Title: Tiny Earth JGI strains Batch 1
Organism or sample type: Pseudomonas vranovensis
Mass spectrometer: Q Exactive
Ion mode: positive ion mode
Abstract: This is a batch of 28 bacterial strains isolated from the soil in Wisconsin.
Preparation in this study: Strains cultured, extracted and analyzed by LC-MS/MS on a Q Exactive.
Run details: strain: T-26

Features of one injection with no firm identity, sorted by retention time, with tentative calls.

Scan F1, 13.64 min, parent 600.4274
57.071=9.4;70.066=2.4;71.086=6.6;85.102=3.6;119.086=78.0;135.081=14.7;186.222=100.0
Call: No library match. Candidate ion formulas, none certain: C36H58NO6+, score 0.81. Under C36H58NO6+: fragment formulas: 186.222 C12H28N+, 135.081 C9H11O+, 119.086 C9H11+, 71.086 C5H11+, 57.071 C4H9+.

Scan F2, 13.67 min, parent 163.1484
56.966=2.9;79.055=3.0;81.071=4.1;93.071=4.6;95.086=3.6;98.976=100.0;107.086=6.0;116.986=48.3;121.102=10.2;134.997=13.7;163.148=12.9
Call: Ion formula probably C12H19+. Much of the strong signal is not assigned to this ion.

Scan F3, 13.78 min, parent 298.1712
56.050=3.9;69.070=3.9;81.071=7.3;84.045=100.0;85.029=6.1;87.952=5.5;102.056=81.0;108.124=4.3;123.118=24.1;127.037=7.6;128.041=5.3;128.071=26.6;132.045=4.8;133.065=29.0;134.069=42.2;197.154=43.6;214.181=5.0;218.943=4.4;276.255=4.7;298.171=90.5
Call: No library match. No confident formula. Low-mass fragments fit 85.029 C4H5O2+.

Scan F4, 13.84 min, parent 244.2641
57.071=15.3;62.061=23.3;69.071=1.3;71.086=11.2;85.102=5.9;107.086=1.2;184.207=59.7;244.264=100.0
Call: Tentatively 2-(tridecan-2-ylamino)ethanol, CCCCCCCCCCCC(C)NCCO or a related isomer (C15H33NO, [M+H]+). (p = 0.58).
Chance of each structure for C15H33NO [M+H]+: 2-(tridecan-2-ylamino)ethanol, CCCCCCCCCCCC(C)NCCO (58%) | 1-(tridecan-2-ylamino)ethanol, CCCCCCCCCCCC(C)NC(C)O (18%) | other (24%)
Assigned peaks: m/z 244.264 C15H34NO+ (precursor) | m/z 184.207 C12H26N+ (C3H8O lost) | m/z 85.102 C6H13+ | m/z 71.086 C5H11+ | m/z 62.061 C2H8NO+ | m/z 57.071 C4H9+

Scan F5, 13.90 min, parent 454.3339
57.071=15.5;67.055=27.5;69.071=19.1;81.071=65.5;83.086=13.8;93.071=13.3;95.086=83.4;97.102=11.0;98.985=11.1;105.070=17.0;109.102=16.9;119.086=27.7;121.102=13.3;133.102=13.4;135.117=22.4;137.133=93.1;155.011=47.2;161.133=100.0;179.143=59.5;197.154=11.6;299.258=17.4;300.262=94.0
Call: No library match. No confident formula. Low-mass fragments fit 161.133 C12H17+, 137.133 C10H17+, 135.117 C10H15+, 133.102 C10H13+, 121.102 C9H13+, 119.086 C9H11+, 109.102 C8H13+, 105.070 C8H9+, 97.102 C7H13+, 95.086 C7H11+, 93.071 C7H9+, 83.086 C6H11+, 81.071 C6H9+.

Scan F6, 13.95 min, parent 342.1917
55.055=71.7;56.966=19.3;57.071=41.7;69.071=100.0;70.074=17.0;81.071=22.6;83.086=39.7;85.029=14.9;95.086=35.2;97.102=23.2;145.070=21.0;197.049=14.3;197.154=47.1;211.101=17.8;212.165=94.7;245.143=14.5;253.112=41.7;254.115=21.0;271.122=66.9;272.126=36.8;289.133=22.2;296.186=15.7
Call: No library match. No confident formula. Mass differences fit CH2O2 to 296.186. Low-mass fragments fit 97.102 C7H13+, 95.086 C7H11+.

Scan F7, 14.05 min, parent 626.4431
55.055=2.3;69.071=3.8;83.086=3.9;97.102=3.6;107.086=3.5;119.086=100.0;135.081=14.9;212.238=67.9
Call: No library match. Candidate ion formulas, none certain: C38H60NO6+, score 0.82. Under C38H60NO6+: assigned ions: 212.238 C14H30N+, 135.081 C9H11O+, 119.086 C9H11+.

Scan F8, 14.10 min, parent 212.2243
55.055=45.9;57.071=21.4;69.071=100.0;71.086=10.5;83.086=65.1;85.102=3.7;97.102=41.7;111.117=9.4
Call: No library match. No confident formula.

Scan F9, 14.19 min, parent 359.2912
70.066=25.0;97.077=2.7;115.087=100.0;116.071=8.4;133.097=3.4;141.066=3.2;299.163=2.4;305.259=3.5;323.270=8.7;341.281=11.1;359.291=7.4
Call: [M+H]+ of C19H38N2O4; probably 3-hydroxytetradecanoyl ornithine, CCCCCCCCCCCC(O)CC(=O)NC(CCCN)C(=O)O or a near isomer. Class: Carboxylic acids and derivatives. (p = 0.72).
Chance of each structure for C19H38N2O4 [M+H]+: 3-hydroxytetradecanoyl ornithine, CCCCCCCCCCCC(O)CC(=O)NC(CCCN)C(=O)O (72%) | other (28%)
Assigned peaks: m/z 359.291 C19H39N2O4+ (precursor) | m/z 341.281 C19H37N2O3+ (H2O lost) | m/z 323.270 C19H35N2O2+ (2 H2O lost) | m/z 116.071 C5H10NO2+ | m/z 115.087 C5H11N2O+ | m/z 70.066 C4H8N+

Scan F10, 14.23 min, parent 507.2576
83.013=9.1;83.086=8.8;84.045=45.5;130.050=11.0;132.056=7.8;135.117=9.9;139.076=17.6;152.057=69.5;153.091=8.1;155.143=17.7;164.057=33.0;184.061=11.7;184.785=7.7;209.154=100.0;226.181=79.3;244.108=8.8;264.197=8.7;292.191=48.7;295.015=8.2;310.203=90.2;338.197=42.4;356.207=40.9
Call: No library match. Candidate ion formulas, none certain: C23H35N6O7+, score 0.14. Low-mass fragments fit 164.057 C6H6N5O+, 155.143 C10H19O+, 139.076 C8H11O2+, 135.117 C10H15+, 130.050 C5H8NO3+, 84.045 C4H6NO+, 83.086 C6H11+, 83.013 C4H3O2+. Possible markers: 84.045 (glutamate or glutamine fragment).

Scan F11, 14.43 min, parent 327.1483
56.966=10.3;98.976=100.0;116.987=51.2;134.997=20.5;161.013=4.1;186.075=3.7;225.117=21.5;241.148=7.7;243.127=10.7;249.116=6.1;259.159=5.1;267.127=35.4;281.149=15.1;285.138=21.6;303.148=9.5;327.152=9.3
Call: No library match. No confident formula. Mass differences fit C2H2O to 285.138, C2H4O2 to 267.127.

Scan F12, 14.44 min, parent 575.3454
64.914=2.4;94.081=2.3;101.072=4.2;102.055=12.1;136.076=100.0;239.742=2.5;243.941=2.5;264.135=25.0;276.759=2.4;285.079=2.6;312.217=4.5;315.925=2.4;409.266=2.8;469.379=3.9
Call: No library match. Candidate ion formulas, none certain: C30H47N4O7+, score 0.24. Low-mass fragments fit 136.076 C8H10NO+, 102.055 C4H8NO2+. Possible markers: 136.076 (tyrosine immonium).

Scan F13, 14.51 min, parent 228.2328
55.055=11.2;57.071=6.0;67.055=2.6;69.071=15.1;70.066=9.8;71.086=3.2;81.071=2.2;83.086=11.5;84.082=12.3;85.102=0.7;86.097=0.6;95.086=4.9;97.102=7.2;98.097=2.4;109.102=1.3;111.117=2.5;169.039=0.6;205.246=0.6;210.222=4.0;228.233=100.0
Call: C14H30NO+; most likely C14H29NO as [M+H]+. No structure assigned. (p = 0.86).
Assigned peaks: m/z 228.233 C14H30NO+ (precursor) | m/z 210.222 C14H28N+ (H2O lost) | m/z 111.117 C8H15+ | m/z 109.102 C8H13+ | m/z 98.097 C6H12N+ | m/z 97.102 C7H13+ | m/z 95.086 C7H11+ | m/z 85.102 C6H13+ | m/z 84.082 C5H10N+ | m/z 83.086 C6H11+ | m/z 81.071 C6H9+ | m/z 71.086 C5H11+ | m/z 70.066 C4H8N+ | m/z 69.071 C5H9+ | m/z 67.055 C5H7+ | m/z 57.071 C4H9+ | m/z 55.055 C4H7+

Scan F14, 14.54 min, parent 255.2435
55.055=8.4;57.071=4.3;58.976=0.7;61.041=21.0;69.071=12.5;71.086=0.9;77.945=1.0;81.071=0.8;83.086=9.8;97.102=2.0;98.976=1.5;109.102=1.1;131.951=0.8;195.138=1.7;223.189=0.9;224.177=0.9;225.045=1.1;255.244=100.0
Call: C15H31N2O+; most likely C15H30N2O as [M+H]+. No structure assigned. (p = 0.85).
Chance of each structure for C15H30N2O [M+H]+: NC(=O)NC1CCCCCCCCCCCCC1 (in silico) (11%) | O=C1NCCCCCCCCCCCCCCN1 (in silico) (5%) | 1-oxa-2,3-diazacyclooctadec-2-ene, C1CCCCCCCN=NOCCCCCCC1 (3%) | other (81%)
Assigned peaks: m/z 255.244 C15H31N2O+ (precursor) | m/z 109.102 C8H13+ | m/z 97.102 C7H13+ | m/z 83.086 C6H11+ | m/z 71.086 C5H11+ | m/z 69.071 C5H9+ | m/z 57.071 C4H9+ | m/z 55.055 C4H7+

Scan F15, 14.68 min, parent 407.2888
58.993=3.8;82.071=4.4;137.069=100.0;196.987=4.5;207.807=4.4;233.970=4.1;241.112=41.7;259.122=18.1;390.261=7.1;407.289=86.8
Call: C21H40N2NaO4+; most likely C21H40N2O4 as [M+Na]+. No structure assigned. Class: Carboxylic acids and derivatives. Another ion of the same compound would help confirm this. (p = 0.84).
Assigned peaks: m/z 407.289 C21H40N2NaO4+ (precursor) | m/z 137.069 C5H10N2NaO+

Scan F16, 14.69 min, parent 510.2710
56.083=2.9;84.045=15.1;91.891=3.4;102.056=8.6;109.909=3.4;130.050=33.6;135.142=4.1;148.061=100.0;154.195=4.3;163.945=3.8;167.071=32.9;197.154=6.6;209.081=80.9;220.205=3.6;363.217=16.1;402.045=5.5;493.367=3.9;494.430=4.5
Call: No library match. Candidate ion formulas, none certain: C26H40NO9+, score 0.69. Under C26H40NO9+: fragments: 209.081 C11H13O4+, 197.154 C12H21O2+, 167.071 C9H11O3+.

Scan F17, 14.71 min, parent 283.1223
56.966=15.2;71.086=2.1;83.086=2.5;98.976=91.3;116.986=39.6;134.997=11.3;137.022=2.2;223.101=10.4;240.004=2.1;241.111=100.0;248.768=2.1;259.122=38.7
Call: Probably not a sample metabolite as such: calcium adduct ion, CaC13H23O4+. (p = 0.76)

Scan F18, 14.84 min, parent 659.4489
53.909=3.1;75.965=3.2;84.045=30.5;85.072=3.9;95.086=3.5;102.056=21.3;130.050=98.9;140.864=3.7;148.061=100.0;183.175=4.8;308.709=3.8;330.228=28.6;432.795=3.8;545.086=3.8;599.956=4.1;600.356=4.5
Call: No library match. No confident formula. Low-mass fragments fit 148.061 C5H10NO4+, 130.050 C5H8NO3+, 102.056 C4H8NO2+, 84.045 C4H6NO+. Possible markers: 84.045 (glutamate or glutamine fragment).

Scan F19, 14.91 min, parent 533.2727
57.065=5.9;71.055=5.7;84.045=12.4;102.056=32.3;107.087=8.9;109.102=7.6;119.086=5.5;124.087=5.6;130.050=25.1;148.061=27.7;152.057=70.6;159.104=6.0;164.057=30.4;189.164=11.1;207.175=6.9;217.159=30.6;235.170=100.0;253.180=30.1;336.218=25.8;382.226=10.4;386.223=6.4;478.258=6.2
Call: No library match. No confident formula. Low-mass fragments fit 164.057 C6H6N5O+, 148.061 C5H10NO4+, 130.050 C5H8NO3+, 119.086 C9H11+, 109.102 C8H13+, 102.056 C4H8NO2+, 84.045 C4H6NO+.

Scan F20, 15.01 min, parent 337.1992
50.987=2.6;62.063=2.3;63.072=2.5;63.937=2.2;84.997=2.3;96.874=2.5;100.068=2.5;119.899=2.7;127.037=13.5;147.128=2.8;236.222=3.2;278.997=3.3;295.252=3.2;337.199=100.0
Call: Ion formula probably C17H30NaO5+. Another ion of the same compound would help confirm this.

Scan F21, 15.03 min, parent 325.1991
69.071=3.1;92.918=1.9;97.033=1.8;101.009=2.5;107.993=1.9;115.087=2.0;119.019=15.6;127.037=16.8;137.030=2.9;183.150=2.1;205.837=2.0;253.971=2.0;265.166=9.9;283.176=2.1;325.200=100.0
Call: Ion formula C16H30NaO5+; adduct and structure open. Another ion of the same compound would help confirm this.

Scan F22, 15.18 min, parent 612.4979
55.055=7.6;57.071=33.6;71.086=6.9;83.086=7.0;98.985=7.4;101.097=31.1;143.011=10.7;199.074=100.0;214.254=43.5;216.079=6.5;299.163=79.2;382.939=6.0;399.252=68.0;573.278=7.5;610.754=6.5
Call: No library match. Candidate ion formulas, none certain: C32H71NO7P+, score 0.19. Low-mass fragments fit 101.097 C6H13O+, 83.086 C6H11+, 71.086 C5H11+.
